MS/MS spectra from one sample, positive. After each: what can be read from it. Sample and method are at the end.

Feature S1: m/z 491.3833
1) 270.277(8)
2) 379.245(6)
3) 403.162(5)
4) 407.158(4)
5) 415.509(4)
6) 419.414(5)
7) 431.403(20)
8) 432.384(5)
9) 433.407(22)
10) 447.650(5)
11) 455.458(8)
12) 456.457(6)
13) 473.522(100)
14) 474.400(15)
Best ion formula, uncertain: C29H51N2O4+. A better scan would help confirm this. tR 2434 s.

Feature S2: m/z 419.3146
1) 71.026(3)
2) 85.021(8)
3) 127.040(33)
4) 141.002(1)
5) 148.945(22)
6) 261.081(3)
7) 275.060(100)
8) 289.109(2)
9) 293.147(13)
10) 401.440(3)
The ion is C26H43O4+. A better scan would help confirm this. Much of the strong signal is not assigned to this ion. tR 2436 s.

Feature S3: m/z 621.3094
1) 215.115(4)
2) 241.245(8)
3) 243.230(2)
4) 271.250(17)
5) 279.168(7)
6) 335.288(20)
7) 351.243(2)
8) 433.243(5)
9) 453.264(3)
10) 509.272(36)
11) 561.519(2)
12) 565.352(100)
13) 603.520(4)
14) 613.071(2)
The ion is C33H51O7P2+. A better scan would help confirm this. Much of the strong signal is not assigned to this ion. tR 2441 s.

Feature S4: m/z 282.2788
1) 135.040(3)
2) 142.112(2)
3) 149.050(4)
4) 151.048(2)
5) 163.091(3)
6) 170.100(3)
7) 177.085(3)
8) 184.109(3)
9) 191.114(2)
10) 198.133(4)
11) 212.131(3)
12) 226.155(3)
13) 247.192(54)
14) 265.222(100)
Best ion formula, uncertain: C18H36NO+. Much of the strong signal is not assigned to this ion. tR 2445 s.

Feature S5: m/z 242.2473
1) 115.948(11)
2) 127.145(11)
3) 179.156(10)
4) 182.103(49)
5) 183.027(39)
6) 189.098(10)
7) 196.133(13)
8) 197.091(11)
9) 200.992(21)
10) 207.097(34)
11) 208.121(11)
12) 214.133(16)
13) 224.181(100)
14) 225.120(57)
Best ion formula, uncertain: C15H32NO+. A better scan would help confirm this. tR 2448 s.

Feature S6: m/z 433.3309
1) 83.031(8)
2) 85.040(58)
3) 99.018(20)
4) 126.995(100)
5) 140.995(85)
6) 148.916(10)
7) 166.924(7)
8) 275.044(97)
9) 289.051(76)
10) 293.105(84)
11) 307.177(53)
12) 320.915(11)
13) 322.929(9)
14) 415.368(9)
Best ion formula, uncertain: C27H45O4+. A better scan would help confirm this. Much of the strong signal is not assigned to this ion. tR 2452 s.

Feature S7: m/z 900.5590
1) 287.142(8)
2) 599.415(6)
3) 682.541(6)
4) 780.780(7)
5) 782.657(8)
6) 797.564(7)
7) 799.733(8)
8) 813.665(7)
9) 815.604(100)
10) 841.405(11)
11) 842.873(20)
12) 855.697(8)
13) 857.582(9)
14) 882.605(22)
Best ion formula, uncertain: C47H83NO13P+. This ion alone may not settle the call. Much of the strong signal is not assigned to this ion. tR 2457 s.

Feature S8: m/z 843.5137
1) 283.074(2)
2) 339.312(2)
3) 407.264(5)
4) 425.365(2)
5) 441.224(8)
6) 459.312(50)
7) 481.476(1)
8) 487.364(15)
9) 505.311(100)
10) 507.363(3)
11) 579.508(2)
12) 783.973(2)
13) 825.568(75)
Likely formula C46H77O10P ([M+Na]+, ion C46H77NaO10P+). Likely class: Glycerophospholipids. A better scan would help confirm this. (p = 0.91). tR 2458 s.

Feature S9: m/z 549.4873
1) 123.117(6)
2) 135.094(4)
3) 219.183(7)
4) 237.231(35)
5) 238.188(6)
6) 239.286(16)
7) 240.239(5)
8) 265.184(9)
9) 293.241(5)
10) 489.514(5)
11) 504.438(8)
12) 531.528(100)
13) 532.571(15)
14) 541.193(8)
The ion is C35H65O4+. A better scan would help confirm this. tR 2462 s.

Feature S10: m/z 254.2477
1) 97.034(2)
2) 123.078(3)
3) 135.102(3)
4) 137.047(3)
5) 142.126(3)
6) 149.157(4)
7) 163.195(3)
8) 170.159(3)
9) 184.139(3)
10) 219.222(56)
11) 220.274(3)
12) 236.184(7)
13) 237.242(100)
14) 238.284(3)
The ion is C16H32NO+. A better scan would help confirm this. Much of the strong signal is not assigned to this ion. tR 2463 s.

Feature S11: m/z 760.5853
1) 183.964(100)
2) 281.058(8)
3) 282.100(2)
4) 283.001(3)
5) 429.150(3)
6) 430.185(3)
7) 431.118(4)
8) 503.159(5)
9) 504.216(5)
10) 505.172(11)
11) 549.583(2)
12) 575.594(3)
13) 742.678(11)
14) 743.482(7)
Main product ions: 281.058 C13H14O5P+, 183.964 C2H3NO7P+. A weak lead: PC 34:1, C42H82NO8P, [M+H]+. (p = 0.57). tR 2465 s.

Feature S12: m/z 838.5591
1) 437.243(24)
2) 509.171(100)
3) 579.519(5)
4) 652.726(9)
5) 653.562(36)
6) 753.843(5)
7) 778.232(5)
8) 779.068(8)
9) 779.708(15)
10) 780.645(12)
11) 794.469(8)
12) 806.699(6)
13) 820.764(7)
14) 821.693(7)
Best ion formula, uncertain: C46H81NO10P+. Much of the strong signal is not assigned to this ion. tR 2471 s.

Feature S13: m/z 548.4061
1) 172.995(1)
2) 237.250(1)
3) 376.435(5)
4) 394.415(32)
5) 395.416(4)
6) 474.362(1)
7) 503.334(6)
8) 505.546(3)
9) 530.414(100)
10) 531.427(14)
Best ion formula, uncertain: C29H59NO6P+. A better scan would help confirm this. Much of the strong signal is not assigned to this ion. tR 2476 s.

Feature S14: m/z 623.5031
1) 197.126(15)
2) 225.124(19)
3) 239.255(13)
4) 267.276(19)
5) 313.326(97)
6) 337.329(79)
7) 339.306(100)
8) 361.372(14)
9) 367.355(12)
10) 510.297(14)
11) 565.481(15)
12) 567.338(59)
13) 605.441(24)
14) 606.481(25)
The ion is C41H67O4+. A better scan would help confirm this. Much of the strong signal is not assigned to this ion. tR 2480 s.

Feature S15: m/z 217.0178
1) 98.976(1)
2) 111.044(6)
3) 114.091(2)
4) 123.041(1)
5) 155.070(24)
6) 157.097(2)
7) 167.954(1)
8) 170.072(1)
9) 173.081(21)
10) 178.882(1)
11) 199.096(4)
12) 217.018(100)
Small ions: 111.044 C6H7O2+. tR 2482 s.

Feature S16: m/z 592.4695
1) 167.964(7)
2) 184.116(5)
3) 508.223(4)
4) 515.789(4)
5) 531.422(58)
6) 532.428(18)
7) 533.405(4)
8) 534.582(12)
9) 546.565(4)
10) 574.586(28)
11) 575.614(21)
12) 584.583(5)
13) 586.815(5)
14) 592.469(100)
The ion is C32H67NO6P+. A better scan would help confirm this. tR 2490 s.

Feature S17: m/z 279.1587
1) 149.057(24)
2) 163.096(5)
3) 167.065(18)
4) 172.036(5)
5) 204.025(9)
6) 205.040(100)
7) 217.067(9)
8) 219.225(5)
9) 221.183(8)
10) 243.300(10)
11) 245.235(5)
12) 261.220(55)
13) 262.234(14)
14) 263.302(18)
The ion is C16H23O4+. A better scan would help confirm this. Much of the strong signal is not assigned to this ion. tR 2492 s.

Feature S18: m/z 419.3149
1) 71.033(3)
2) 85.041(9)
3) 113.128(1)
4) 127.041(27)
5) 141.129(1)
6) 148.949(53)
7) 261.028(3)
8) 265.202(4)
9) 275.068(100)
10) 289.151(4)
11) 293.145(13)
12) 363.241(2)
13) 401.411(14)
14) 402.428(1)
The ion is C26H43O4+. A better scan would help confirm this. Much of the strong signal is not assigned to this ion. tR 2498 s.

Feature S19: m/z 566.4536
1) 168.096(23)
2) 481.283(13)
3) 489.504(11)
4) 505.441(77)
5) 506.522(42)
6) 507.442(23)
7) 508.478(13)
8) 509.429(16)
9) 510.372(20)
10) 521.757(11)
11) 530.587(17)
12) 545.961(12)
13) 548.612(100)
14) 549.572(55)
The ion is C30H65NO6P+. A better scan would help confirm this. tR 2499 s.

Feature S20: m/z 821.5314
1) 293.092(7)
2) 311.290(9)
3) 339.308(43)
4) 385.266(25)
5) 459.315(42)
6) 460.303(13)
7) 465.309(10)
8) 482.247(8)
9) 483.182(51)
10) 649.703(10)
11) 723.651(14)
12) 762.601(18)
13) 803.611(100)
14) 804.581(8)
Best ion formula, uncertain: C46H78O10P+. A better scan would help confirm this. tR 2501 s.

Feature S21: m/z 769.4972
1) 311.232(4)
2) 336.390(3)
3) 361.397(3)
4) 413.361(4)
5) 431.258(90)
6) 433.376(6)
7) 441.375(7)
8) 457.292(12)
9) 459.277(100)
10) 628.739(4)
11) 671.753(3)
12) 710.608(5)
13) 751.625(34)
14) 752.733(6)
Best ion formula, uncertain: C40H75NaO10P+. This ion alone may not settle the call. Much of the strong signal is not assigned to this ion. tR 2503 s.

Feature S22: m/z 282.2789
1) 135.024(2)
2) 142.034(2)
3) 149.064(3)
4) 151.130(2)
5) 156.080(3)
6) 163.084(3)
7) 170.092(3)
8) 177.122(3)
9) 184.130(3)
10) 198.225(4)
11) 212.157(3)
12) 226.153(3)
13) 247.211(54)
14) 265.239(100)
Best ion formula, uncertain: C18H36NO+. tR 2505 s.

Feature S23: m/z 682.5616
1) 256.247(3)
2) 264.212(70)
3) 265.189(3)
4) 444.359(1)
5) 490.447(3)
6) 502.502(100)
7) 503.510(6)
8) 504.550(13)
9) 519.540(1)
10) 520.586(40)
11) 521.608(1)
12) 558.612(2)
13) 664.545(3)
Reads as inorganic or metal-containing ion. A better scan would help confirm this. (p = 0.78). tR 2509 s.

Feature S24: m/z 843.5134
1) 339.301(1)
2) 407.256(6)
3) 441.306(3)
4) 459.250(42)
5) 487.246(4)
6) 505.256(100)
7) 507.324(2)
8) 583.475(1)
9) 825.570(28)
Best ion formula, uncertain: C46H77NaO10P+. tR 2518 s.

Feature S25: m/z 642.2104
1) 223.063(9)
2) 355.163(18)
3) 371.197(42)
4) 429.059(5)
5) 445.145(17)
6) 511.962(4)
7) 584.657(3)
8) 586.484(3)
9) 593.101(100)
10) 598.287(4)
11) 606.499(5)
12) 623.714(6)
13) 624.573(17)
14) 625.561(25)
Reads as siloxane background ion. A better scan would help confirm this. (p = 0.93). tR 2523 s.

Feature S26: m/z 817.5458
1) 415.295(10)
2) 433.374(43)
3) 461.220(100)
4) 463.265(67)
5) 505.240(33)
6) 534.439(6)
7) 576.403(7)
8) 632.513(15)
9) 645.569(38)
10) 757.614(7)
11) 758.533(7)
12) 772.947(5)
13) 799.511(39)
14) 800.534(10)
Best ion formula, uncertain: C48H73N4O7+. This ion alone may not settle the call. (p = 0.73). tR 2525 s.

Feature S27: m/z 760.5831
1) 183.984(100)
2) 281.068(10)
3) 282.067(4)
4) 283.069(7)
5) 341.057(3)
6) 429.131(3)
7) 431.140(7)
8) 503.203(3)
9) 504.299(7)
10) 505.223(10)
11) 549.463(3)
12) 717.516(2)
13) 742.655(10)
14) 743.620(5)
The ion is C42H83NO8P+. A better scan would help confirm this. Much of the strong signal is not assigned to this ion. tR 2526 s.

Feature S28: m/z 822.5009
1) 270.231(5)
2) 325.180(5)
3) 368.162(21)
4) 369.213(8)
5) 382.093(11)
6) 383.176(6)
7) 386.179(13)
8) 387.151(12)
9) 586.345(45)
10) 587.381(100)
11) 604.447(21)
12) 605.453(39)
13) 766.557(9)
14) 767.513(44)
Likely formula C48H69N3O7 ([M+Na]+, ion C48H69N3NaO7+). A better scan would help confirm this. (p = 0.83). tR 2533 s.
Possible structures for C48H69N3O7 [M+Na]+ (probability): CC(C)(C)c1cc(Cn2c(=O)n(Cc3cc(C(C)(C)C)c(O)c(C(C)(C)C)c3)c(=O)n(Cc3cc(C(C)(C)C)c(O)c(C(C)(C)CO)c3)c2=O)cc(C(C)(C)C)c1O (in silico): 0.05 | CC(C)(C)c1cc(Cn2c(=O)n(Cc3cc(C(C)(C)C)c(O)c(C(C)(C)C)c3)c(=O)n(C(O)c3cc(C(C)(C)C)c(O)c(C(C)(C)C)c3)c2=O)cc(C(C)(C)C)c1O (in silico): 0.03 | CC(C)(C)c1cc(Cn2c(=O)n(Cc3cc(C(C)(C)C)c(O)c(C(C)(C)C)c3)c(=O)n(Cc3cc(C(C)(C)C)c(O)c(C(C)(C)C)c3O)c2=O)cc(C(C)(C)C)c1O (in silico): 0.03 | something else: 0.89

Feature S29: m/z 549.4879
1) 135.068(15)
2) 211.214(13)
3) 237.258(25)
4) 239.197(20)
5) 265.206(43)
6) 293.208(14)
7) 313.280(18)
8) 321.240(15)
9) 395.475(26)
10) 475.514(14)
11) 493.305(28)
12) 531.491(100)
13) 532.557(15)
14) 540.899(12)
The ion is C35H65O4+. A better scan would help confirm this. tR 2535 s.

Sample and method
Organism or sample type: Homo sapiens
MS platform: LTQ Orbitrap Velos
This injection: material: Calu-3 2B4 cells; method: lipidomics, positive mode; treatment: icMERS-CoV infection; time: 24 hours
Dataset: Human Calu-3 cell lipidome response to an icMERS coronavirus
